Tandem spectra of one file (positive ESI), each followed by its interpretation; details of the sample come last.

{"spectrum_id": 1, "parent_mz": 308.2800, "energy": 27.5, "ions": [[71.0862,20,"C5H11+"],[85.1018,22,"C6H13+"],[89.0604,55],[90.9772,25],[97.0062,19],[101.0602,14,"C5H9O2+"],[133.0863,14],[151.0967,66,"C6H15O4+"],[164.9208,100],[166.9165,30]]}
Annotation: Ion C16H38NO4+, likely [M+NH4]+ of C16H34O4; structure open. Estimated probability 0.85. Retention time: 34.7 min.
Candidates for C16H34O4 [M+NH4]+, with the chance of each: 2-[2-(2-decoxyethoxy)ethoxy]ethanol, CCCCCCCCCCOCCOCCOCCO: 22%; 2-[2-(2-decan-2-yloxyethoxy)ethoxy]ethanol, CCCCCCCCC(C)OCCOCCOCCO: 16%; 2-[2-[2-(3-methylnonoxy)ethoxy]ethoxy]ethanol, CCCCCCC(C)CCOCCOCCOCCO: 3%; 2-[2-(2-decan-3-yloxyethoxy)ethoxy]ethanol, CCCCCCCC(CC)OCCOCCOCCO: 3%; other: 56%

{"spectrum_id": 2, "parent_mz": 452.3228, "energy": 27.5, "ions": [[89.0604,48,"C4H9O2+"],[145.1226,64,"C8H17O2+"],[155.0705,70,"C8H11O3+"],[157.0864,14,"C8H13O3+"],[163.1332,100,"C8H19O3+"],[164.9209,19],[173.0815,11,"C8H13O4+"],[217.1074,30,"C10H17O5+"],[255.1598,13],[317.1962,27]]}
Annotation: Tentatively Bis[2-(2-butoxyethoxy)ethyl] hexandioate, CCCCOCCOCCOC(=O)CCCCC(=O)OCCOCCOCCCC (C22H42O8, [M+NH4]+). Estimated probability 0.68. Retention time: 34.6 min.
Candidates for C22H42O8 [M+NH4]+, with the chance of each: Bis[2-(2-butoxyethoxy)ethyl] hexandioate, CCCCOCCOCCOC(=O)CCCCC(=O)OCCOCCOCCCC: 68%; other: 32%

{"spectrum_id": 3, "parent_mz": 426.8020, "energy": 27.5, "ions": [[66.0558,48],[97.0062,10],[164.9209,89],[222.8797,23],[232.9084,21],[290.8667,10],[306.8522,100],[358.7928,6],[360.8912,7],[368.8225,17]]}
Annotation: Reads as inorganic or metal-containing ion. Estimated probability 0.80. The spectrum may be mixed. Retention time: 34.8 min.

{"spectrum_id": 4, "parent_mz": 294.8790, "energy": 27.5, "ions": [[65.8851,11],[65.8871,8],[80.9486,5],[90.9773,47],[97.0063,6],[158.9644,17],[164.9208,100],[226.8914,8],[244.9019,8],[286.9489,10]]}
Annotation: Reads as inorganic or metal-containing ion. Estimated probability 0.80. The spectrum may be mixed. Retention time: 34.9 min.

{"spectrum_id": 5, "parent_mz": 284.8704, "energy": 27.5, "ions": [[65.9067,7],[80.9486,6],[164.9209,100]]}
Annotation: Reads as inorganic or metal-containing ion. Estimated probability 0.80. Retention time: 34.7 min.

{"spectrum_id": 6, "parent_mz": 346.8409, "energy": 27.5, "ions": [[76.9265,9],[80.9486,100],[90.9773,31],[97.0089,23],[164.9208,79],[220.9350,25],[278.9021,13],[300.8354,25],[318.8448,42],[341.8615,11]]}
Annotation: Reads as inorganic or metal-containing ion. Estimated probability 0.80. The spectrum may be mixed. Retention time: 34.6 min.

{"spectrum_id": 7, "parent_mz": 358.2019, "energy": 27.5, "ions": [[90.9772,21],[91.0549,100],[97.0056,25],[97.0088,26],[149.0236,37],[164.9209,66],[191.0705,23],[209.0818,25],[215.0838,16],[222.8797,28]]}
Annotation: Tentative composition C21H28NO4+. Some main peaks are unassigned, so the spectrum may be mixed. Retention time: 34.7 min.

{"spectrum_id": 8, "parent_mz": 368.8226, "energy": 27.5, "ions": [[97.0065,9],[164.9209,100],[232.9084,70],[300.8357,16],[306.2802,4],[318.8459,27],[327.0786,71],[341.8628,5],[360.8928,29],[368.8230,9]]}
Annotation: Reads as inorganic or metal-containing ion. Estimated probability 0.80. The spectrum may be mixed. Retention time: 34.6 min.

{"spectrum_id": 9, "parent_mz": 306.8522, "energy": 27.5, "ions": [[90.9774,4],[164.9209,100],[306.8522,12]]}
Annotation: Reads as inorganic or metal-containing ion. Estimated probability 0.80. Retention time: 34.8 min.

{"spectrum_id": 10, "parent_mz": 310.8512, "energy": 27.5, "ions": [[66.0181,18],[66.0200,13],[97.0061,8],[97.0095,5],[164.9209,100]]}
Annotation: Reads as inorganic or metal-containing ion. A better scan would help confirm this. Estimated probability 0.78. Retention time: 34.8 min.

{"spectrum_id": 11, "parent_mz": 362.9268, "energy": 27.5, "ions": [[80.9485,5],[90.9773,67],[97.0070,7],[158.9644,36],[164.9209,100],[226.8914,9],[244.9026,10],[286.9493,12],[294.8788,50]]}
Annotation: Reads as inorganic or metal-containing ion. Estimated probability 0.80. The spectrum may be mixed. Retention time: 34.8 min.

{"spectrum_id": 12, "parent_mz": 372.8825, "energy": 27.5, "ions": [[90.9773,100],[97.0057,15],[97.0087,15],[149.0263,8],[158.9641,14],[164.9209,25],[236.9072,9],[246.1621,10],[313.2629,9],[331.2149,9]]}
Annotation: Reads as inorganic or metal-containing ion. Estimated probability 0.80. The spectrum may be mixed. Retention time: 34.8 min.

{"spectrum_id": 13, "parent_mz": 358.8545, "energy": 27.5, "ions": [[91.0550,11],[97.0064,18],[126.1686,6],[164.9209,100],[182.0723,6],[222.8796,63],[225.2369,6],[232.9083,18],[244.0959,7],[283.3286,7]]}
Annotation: Reads as inorganic or metal-containing ion. Estimated probability 0.80. The spectrum may be mixed. Retention time: 34.8 min.

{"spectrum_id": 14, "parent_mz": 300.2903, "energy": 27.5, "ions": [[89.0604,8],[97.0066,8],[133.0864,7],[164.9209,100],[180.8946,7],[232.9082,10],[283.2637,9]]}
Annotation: Tentative composition C18H38NO2+. Some main peaks are unassigned, so the spectrum may be mixed. The spectrum may be mixed. Retention time: 34.6 min.

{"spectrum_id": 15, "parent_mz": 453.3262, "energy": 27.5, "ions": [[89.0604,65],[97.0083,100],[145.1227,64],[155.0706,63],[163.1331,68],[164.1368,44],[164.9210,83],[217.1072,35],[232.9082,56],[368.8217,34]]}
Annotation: Composition C22H46NO8+; not identified further. What was isolated is the M+1 isotope of that ion. Retention time: 34.8 min.

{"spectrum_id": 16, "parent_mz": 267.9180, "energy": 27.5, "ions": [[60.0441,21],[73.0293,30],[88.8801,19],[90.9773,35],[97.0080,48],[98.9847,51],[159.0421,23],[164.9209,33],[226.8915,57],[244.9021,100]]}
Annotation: Reads as inorganic or metal-containing ion. Estimated probability 0.80. The spectrum may be mixed. Retention time: 34.9 min.

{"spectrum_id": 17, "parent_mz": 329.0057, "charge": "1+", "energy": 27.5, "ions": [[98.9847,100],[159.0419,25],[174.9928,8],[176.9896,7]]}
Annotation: Tentative composition C9H19Cl3O4P+. What was isolated is the M+2 isotope of that ion. Retention time: 34.9 min.

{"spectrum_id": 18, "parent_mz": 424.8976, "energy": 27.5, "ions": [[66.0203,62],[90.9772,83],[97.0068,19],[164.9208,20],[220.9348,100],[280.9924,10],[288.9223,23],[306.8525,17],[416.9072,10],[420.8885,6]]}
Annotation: Reads as inorganic or metal-containing ion. Estimated probability 0.80. Retention time: 34.8 min.

{"spectrum_id": 19, "parent_mz": 324.2174, "charge": "1+", "energy": 27.5, "ions": [[57.0708,19,"C4H9+"],[59.0499,16,"C3H7O+"],[97.0067,39],[115.0227,16],[123.9375,17],[140.0584,17],[149.0236,100,"C8H5O3+"],[164.9205,16],[209.0811,27,"C11H13O4+"],[232.2435,17]]}
Annotation: Tentative composition C18H30NO4+. A better scan would help confirm this. Estimated probability 0.89. Retention time: 34.9 min.

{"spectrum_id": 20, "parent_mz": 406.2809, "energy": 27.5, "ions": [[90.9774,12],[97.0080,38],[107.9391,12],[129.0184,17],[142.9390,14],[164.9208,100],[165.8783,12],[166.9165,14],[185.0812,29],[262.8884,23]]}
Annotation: Tentative composition C20H40NO7+. The call may need more than this one scan. Some main peaks are unassigned, so the spectrum may be mixed. Retention time: 34.9 min.

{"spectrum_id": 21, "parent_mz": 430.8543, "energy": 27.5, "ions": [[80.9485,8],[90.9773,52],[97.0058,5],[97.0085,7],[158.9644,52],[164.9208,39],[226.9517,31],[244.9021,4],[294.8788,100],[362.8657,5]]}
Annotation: Reads as inorganic or metal-containing ion. Estimated probability 0.80. The spectrum may be mixed. Retention time: 34.7 min.

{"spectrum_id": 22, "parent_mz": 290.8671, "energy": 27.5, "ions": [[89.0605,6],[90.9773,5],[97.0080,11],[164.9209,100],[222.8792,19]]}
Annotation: Reads as inorganic or metal-containing ion. Estimated probability 0.80. Retention time: 34.7 min.

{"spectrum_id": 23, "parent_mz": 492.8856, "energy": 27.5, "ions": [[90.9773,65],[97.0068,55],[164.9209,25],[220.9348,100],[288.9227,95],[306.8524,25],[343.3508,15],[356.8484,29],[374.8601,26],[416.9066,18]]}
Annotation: Reads as inorganic or metal-containing ion. Estimated probability 0.80. Retention time: 34.7 min.

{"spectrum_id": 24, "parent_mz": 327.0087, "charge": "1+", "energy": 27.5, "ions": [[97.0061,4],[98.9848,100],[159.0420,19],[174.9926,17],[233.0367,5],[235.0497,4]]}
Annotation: Tentative composition C9H19Cl3O4P+. Retention time: 34.7 min.

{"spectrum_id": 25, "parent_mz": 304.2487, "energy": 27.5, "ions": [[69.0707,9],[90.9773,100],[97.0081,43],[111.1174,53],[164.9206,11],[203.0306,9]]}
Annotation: Composition C16H34NO4+; not identified further. A better scan would help confirm this. Some main peaks are unassigned, so the spectrum may be mixed. The spectrum may be mixed. Retention time: 34.9 min.

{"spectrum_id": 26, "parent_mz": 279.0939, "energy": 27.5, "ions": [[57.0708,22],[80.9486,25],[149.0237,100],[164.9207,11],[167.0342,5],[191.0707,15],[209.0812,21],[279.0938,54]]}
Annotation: Tentative composition C18H16OP+. Some main peaks are unassigned, so the spectrum may be mixed. The spectrum may be mixed. Retention time: 34.6 min.

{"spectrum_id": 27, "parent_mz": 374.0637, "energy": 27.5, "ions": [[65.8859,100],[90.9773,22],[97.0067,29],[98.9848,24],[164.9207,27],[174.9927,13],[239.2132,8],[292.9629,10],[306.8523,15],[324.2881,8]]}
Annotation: Reads as inorganic or metal-containing ion. Estimated probability 0.80. Retention time: 34.7 min.

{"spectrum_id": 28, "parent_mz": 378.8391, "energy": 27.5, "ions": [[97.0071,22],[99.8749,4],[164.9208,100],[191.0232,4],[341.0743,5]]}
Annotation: Reads as inorganic or metal-containing ion. A better scan would help confirm this. Estimated probability 0.78. Retention time: 34.7 min.

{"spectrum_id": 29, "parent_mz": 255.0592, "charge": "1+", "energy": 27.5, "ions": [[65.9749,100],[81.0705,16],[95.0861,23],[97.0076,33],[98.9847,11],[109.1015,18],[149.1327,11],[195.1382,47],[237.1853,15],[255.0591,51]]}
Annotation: Not annotated. Retention time: 34.7 min.

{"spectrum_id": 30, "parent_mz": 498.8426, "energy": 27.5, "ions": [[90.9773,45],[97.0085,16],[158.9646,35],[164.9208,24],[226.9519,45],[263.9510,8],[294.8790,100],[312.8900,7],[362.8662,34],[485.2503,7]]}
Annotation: Reads as inorganic or metal-containing ion. Estimated probability 0.80. The spectrum may be mixed. Retention time: 34.9 min.

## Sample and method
Source: Homo sapiens
Instrument: Thermo Q Exactive Orbitrap
Sample: strain: TERT-hWA; material: Adipocyte spheroids; extract: hexane phase; treatment: adipogenic differentiation cocktail; time: day 0; method: hexane phase; reversed phase C18; positive mode
Project: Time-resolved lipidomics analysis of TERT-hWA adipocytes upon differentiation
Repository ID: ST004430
